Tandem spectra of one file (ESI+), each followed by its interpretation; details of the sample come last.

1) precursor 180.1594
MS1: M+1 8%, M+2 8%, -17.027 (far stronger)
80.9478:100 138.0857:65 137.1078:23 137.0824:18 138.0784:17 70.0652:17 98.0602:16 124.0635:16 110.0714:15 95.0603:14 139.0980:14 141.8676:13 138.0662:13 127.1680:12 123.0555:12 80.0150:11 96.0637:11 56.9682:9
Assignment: Unassigned. Eluted at 8.4 min.

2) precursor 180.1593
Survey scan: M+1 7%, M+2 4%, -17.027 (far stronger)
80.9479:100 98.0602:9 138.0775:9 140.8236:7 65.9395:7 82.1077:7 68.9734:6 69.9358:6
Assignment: Unassigned. Eluted at 8.7 min.

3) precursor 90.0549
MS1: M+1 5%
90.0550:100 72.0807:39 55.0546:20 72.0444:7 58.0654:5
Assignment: Ion formula probably C3H8NO2+. Eluted at 8.1 min.

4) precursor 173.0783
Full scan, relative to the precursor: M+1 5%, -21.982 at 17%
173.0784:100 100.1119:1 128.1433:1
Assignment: Ion formula probably C6H14NaO4+. This ion alone may not settle the call. Eluted at 7.9 min.

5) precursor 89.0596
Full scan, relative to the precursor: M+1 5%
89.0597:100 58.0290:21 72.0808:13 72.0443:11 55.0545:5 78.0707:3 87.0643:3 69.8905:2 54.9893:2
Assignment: The ion is C4H9O2+. May be an in-source fragment. Eluted at 8.5 min.

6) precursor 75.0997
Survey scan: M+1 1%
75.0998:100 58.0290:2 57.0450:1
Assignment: Ion formula probably C4H12N+. The selected precursor is its M+1 isotope peak. Eluted at 7.8 min.

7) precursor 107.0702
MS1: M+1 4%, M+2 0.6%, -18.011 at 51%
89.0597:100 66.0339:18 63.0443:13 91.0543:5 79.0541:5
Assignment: [M+H]+ of C4H10O3; a weak lead is Diethylene glycol, OCCOCCO or something close to it. Eluted at 8.9 min.
Peak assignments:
63.0443: C2H7O2+ (loss of C2H4O)
89.0597: C4H9O2+ (loss of H2O)
Ranked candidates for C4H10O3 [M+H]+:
Diethylene glycol, OCCOCCO (46%)
something else (54%)

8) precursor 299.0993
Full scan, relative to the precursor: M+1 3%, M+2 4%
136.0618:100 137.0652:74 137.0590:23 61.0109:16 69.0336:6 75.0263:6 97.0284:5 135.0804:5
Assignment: Likely 5'-methylthioadenosine, CSCC1OC(n2cnc3c(N)ncnc32)C(O)C1O (C11H15N5O3S, [M+H]+). Class: 5'-deoxyribonucleosides. The selected precursor is its M+1 isotope peak. Eluted at 8.8 min.

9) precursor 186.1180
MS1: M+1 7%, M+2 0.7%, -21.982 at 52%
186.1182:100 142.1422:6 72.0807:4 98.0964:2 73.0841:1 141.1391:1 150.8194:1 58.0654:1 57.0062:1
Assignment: By mass alone: 141.1391 C8H17N2+. Eluted at 8.3 min.

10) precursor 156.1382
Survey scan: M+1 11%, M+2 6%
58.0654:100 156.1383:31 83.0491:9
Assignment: Likely Triacetonamine, CC1(C)CC(=O)CC(C)(C)N1 (C9H17NO, [M+H]+). Class: Piperidines. Eluted at 8.7 min.
Peak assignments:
58.0654: C3H8N+ (loss of C6H10O)
83.0491: C5H7O+ (loss of C4H11N)
156.1383: C9H18NO+ (precursor)
Ranked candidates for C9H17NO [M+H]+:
Triacetonamine, CC1(C)CC(=O)CC(C)(C)N1 (86%)
something else (14%)

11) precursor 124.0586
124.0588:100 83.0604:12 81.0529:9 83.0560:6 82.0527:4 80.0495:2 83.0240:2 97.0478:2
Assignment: Tentatively Nicotinamide, NC(=O)c1cccnc1 (C6H6N2O, [M+H]+). The selected precursor is its M+1 isotope peak. The spectrum may be mixed. Eluted at 8.3 min.

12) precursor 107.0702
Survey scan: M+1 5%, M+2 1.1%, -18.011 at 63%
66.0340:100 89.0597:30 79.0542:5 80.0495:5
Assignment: The ion is C4H11O3+. Some main peaks are unassigned, so the spectrum may be mixed. Eluted at 8.1 min.

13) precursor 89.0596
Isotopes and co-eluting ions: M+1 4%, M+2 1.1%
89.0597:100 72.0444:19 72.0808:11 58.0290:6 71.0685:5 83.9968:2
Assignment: Ion formula probably C4H9O2+. May be an in-source fragment. Eluted at 8.9 min.

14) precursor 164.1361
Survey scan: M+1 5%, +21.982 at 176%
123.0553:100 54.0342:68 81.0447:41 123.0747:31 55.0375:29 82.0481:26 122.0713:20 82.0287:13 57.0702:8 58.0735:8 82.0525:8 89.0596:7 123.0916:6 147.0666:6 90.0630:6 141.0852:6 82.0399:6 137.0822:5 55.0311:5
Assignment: Unknown. Eluted at 7.9 min.

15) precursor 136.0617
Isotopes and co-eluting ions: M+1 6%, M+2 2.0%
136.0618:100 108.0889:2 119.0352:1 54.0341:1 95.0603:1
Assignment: Ion formula probably C5H6N5+. Eluted at 8.8 min.

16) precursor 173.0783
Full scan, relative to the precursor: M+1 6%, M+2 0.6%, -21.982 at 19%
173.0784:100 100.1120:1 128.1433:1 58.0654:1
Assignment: Ion formula probably C6H14NaO4+. This ion alone may not settle the call. Eluted at 8.1 min.

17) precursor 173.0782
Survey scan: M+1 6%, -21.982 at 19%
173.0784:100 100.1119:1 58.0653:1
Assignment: The ion is C6H14NaO4+. This ion alone may not settle the call. Eluted at 8.0 min.

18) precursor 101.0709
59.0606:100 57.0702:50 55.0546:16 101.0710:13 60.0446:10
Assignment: Ion C4H9N2O+, likely [M+H]+ of C4H8N2O; structure open. The spectrum may be mixed. Eluted at 8.2 min.
Peak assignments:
59.0606: C2H7N2+ (loss of C2H2O)
60.0446: C2H6NO+ (loss of C2H3N)
101.0710: C4H9N2O+ (precursor)

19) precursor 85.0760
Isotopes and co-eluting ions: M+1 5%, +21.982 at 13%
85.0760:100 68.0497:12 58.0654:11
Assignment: Ion C4H9N2+, likely [M+H]+ of C4H8N2; structure open. Eluted at 8.2 min.
Peak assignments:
58.0654: C3H8N+ (loss of HCN)
68.0497: C4H6N+ (loss of NH3)
85.0760: C4H9N2+ (precursor)
Ranked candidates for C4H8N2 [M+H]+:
4-aminobutanenitrile, N#CCCCN (6%)
2-methylpropane-1,3-diimine, CC(C=N)C=N (4%)
something else (90%)

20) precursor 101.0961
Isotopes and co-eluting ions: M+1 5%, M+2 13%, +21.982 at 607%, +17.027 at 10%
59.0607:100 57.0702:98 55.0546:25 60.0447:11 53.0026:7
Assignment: Ion C6H13O+, likely [M+H]+ of C6H12O; structure open. Class: Organooxygen compounds. Eluted at 8.4 min.
Peak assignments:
55.0546: C4H7+ (loss of C2H6O)
57.0702: C4H9+ (loss of C2H4O)
Ranked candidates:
n-Butyl vinyl ether, C=COCCCC as [M+H]+ (9%)
2-Butoxyethanol, CCCCOCCO as [M+H-H2O]+ (4%)
1-ethenoxy-2-methylpropane, C=COCC(C)C as [M+H]+ (4%)
3-methylpentanal, CCC(C)CC=O as [M+H]+ (3%)
3,3-Dimethylbutyraldehyde, CC(C)(C)CC=O as [M+H]+ (3%)
something else (77%)

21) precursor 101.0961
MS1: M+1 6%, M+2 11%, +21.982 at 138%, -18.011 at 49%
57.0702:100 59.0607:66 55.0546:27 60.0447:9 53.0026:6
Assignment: Ion C6H13O+, likely [M+H]+ of C6H12O; structure open. Eluted at 8.8 min.
Peak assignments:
55.0546: C4H7+ (loss of C2H6O)
57.0702: C4H9+ (loss of C2H4O)
Ranked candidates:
n-Butyl vinyl ether, C=COCCCC as [M+H]+ (9%)
2-Butoxyethanol, CCCCOCCO as [M+H-H2O]+ (4%)
1-ethenoxy-2-methylpropane, C=COCC(C)C as [M+H]+ (4%)
3-methylpentanal, CCC(C)CC=O as [M+H]+ (3%)
3,3-Dimethylbutyraldehyde, CC(C)(C)CC=O as [M+H]+ (3%)
something else (77%)

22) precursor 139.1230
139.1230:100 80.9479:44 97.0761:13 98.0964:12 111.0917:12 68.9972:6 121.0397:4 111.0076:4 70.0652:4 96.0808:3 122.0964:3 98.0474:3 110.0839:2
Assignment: Ion C8H15N2+, likely [M+H]+ of C8H14N2; structure open. The spectrum may be mixed. Eluted at 8.9 min.

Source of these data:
Organism: Mus musculus
MS platform: Thermo Exactive Plus Orbitrap
Time: 9 h
Treatment: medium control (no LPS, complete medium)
Material: bone marrow-derived macrophages
Genotype: wild type
Method: HILIC, positive mode
Run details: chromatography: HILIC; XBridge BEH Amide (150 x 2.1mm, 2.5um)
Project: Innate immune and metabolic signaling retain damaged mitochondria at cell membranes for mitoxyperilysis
